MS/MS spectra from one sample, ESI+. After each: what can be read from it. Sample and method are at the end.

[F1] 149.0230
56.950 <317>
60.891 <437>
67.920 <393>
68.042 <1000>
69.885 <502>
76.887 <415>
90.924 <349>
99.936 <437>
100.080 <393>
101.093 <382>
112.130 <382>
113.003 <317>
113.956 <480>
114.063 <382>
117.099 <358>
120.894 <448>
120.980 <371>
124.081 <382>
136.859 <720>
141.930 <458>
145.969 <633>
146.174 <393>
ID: Not annotated. Retention time: 20.2 min. Collision energy 15.

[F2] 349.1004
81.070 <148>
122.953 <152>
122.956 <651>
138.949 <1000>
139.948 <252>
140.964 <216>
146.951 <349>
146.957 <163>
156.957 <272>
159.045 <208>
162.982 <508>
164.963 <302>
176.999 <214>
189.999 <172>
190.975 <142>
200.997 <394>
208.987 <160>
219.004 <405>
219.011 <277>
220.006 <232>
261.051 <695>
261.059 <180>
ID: Not annotated. Retention time: 20.2 min. Collision energy 15.

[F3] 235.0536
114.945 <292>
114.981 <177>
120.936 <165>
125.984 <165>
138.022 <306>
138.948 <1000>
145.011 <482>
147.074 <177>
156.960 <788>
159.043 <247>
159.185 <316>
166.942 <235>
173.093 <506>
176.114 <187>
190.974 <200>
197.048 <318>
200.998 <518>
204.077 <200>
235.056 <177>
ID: Not annotated. Retention time: 20.7 min. Collision energy 15.

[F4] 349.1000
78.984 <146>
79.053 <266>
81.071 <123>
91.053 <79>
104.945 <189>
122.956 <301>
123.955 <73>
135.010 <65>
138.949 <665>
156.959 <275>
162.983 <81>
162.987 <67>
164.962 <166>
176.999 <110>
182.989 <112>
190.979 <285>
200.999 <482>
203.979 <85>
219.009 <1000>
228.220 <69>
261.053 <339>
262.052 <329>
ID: No annotation. Retention time: 20.7 min. Collision energy 15.

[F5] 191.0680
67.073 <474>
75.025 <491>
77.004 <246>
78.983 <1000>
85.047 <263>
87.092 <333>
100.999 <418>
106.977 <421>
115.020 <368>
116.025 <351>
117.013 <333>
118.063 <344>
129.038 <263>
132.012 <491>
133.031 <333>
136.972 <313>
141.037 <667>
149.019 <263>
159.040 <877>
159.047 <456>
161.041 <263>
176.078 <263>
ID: Losses from the precursor: CH4O to 159.040. Retention time: 20.3 min. Collision energy 15.

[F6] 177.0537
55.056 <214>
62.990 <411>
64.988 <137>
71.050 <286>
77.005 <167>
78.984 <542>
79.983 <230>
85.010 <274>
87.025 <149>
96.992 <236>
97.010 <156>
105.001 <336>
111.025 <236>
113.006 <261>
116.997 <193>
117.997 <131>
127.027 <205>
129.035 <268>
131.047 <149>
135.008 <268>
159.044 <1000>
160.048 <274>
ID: Best ion formula, uncertain: C10H9O3+. Much of the strong signal is not assigned to this ion. Retention time: 20.3 min. Collision energy 15.

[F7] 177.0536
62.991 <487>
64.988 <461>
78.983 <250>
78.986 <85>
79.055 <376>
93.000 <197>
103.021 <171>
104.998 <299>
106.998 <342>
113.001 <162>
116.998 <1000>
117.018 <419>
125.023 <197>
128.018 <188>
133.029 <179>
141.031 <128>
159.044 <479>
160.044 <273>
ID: Losses from the precursor: H2O to 159.044, 2 H2O to 141.031. Retention time: 20.5 min. Collision energy 15.

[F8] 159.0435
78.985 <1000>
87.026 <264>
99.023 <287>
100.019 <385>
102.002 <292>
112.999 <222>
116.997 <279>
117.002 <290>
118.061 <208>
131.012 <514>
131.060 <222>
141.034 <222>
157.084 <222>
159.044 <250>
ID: Losses from the precursor: C2H4 to 131.012, C3H6 to 116.997, C2H4O2 to 99.023. Retention time: 20.2 min. Collision energy 15.

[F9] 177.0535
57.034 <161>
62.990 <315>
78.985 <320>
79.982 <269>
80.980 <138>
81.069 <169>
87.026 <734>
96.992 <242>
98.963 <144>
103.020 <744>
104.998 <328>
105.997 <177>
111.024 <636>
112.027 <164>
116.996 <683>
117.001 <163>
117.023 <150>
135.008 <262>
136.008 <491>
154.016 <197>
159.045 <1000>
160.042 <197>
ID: No confident match or formula. Retention time: 20.9 min. Collision energy 15.

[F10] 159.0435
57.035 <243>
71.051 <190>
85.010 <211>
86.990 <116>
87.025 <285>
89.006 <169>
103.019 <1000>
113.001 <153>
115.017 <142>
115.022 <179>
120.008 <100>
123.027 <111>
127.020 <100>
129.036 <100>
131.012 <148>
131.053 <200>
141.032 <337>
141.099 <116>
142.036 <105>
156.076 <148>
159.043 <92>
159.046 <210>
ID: Formula candidates: C10H7O2+ (score 0.93, explains 32%). Losses from the precursor: H2O to 141.032, C2H4 to 131.012, C2H6O to 113.001. Retention time: 20.9 min. Collision energy 15.

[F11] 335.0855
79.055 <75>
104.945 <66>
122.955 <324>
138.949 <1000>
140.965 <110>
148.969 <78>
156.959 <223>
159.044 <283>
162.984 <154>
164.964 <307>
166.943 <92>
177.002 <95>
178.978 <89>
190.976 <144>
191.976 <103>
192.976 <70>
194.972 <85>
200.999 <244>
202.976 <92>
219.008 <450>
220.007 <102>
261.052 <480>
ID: Unknown. Retention time: 20.5 min. Collision energy 15.

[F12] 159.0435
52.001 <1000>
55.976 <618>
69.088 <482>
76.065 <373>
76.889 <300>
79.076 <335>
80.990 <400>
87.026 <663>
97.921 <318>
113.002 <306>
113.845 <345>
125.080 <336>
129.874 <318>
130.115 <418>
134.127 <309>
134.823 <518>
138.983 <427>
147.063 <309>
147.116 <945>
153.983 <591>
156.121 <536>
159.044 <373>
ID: Losses from the precursor: C2H6O to 113.002, HPO3 to 79.076. Retention time: 20.9 min. Collision energy 15.

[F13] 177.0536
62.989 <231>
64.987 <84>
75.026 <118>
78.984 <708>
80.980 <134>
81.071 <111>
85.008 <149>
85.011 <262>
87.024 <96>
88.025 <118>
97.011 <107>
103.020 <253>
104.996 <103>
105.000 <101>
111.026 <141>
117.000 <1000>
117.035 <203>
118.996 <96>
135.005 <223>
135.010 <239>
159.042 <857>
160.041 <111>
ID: Losses from the precursor: H2O to 159.042. Retention time: 20.5 min. Collision energy 15.

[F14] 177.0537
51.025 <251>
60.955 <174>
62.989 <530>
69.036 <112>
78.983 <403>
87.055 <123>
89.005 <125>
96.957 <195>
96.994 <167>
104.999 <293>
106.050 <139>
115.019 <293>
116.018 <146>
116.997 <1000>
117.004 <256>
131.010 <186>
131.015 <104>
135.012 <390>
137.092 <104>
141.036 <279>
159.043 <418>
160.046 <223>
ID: Losses from the precursor: H2O to 159.043. Retention time: 20.3 min. Collision energy 15.

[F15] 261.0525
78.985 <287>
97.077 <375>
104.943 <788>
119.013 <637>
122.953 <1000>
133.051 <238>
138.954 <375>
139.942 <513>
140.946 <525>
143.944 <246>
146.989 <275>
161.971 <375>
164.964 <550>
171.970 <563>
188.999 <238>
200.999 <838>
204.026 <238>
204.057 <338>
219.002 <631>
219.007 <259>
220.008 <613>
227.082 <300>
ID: Losses from the precursor: C3H6 to 219.007. Retention time: 20.5 min. Collision energy 15.

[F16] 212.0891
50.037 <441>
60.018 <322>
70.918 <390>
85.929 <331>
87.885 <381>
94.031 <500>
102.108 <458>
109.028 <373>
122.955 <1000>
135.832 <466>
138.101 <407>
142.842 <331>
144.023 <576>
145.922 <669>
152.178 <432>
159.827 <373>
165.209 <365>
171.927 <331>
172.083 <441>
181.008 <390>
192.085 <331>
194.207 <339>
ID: Losses from the precursor: C6H10O5 to 50.037. Retention time: 20.3 min. Collision energy 15.

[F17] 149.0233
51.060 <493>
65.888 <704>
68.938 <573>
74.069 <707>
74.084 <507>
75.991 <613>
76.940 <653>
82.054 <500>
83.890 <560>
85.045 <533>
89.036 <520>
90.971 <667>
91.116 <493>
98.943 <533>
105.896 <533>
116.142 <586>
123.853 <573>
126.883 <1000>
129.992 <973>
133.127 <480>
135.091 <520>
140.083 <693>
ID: No confident match or formula. Retention time: 20.6 min. Collision energy 15.

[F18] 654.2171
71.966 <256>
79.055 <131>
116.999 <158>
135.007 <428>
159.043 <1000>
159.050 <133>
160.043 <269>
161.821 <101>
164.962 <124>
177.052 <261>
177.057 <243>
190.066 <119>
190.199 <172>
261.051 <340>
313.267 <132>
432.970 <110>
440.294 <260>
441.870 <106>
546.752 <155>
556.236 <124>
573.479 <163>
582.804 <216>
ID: Losses from the precursor: H3PO4 to 556.236. Retention time: 20.8 min. Collision energy 15.

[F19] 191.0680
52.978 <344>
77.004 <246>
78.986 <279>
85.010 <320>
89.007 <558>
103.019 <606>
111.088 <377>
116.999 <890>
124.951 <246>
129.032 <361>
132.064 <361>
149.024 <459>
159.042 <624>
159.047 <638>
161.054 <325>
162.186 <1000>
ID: Losses from the precursor: CH4O to 159.042. Retention time: 20.3 min. Collision energy 15.

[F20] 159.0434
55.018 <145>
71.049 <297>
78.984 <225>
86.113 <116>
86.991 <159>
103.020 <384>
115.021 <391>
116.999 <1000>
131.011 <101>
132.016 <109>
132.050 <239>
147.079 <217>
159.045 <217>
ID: Losses from the precursor: C2H4 to 131.011. Retention time: 20.5 min. Collision energy 15.

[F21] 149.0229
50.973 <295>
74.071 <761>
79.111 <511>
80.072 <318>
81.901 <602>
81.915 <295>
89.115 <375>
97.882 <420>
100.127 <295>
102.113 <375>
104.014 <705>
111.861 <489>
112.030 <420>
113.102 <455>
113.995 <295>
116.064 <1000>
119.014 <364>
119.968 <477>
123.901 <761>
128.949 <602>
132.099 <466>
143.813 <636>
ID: Unassigned. Retention time: 20.8 min. Collision energy 15.

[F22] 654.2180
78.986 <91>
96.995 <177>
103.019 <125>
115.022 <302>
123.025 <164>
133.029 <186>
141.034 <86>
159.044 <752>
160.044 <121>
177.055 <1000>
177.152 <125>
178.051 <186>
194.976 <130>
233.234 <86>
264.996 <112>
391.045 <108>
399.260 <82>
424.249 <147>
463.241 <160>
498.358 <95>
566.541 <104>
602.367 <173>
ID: No annotation. Retention time: 20.5 min. Collision energy 15.

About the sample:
Mass spectrometer: Waters SYNAPT G2-S
